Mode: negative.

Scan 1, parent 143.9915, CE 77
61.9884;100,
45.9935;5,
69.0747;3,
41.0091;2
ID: Reads as salt cluster ion (C2H3NO5Na-). A better scan would help confirm this. Eluted at 565 s.

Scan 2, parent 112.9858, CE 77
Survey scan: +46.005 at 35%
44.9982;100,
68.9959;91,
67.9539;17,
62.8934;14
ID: C2F3O2-; most likely C2HF3O2 as [M-H]-. No structure assigned. Some main peaks are unassigned, so the spectrum may be mixed. Eluted at 565 s.

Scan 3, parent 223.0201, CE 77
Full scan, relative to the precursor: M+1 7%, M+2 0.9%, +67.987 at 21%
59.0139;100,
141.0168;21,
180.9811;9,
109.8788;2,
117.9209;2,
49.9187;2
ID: Reads as salt cluster ion (C6H9O6Na2-). Eluted at 566 s.

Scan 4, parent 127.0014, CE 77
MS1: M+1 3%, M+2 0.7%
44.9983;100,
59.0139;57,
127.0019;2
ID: Reads as salt cluster ion (C3H4O4Na-). Eluted at 566 s.

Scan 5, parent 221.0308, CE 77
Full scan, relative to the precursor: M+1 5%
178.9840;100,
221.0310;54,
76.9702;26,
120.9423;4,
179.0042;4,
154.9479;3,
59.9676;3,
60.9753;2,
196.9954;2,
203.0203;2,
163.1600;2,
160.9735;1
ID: Reads as inorganic or metal-containing ion. Eluted at 566 s.

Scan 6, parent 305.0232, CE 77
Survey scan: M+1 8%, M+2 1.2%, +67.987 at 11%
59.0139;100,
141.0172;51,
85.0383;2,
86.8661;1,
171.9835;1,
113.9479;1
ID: Reads as salt cluster ion (C8H12O8Na3-). A better scan would help confirm this. Eluted at 567 s.

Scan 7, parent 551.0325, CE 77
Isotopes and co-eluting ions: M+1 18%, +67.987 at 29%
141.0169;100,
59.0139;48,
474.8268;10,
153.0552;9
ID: Reads as salt cluster ion (C14H21O14Na6-). A better scan would help confirm this. Eluted at 568 s.

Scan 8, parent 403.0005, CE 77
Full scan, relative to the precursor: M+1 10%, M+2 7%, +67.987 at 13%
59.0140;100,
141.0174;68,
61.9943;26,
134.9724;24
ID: Reads as salt cluster ion (C10H15O10Na3K-). A better scan would help confirm this. Eluted at 568 s.

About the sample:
Sample origin: Escherichia coli
MS platform: Thermo Orbitrap Exploris 240
Run details: material: bacterial cell pellet; treatment: untreated growth control; time: 2 h; strain: clinical isolate; sample source: E coli bacteria medium supernatant; timepoint: 2h
Title: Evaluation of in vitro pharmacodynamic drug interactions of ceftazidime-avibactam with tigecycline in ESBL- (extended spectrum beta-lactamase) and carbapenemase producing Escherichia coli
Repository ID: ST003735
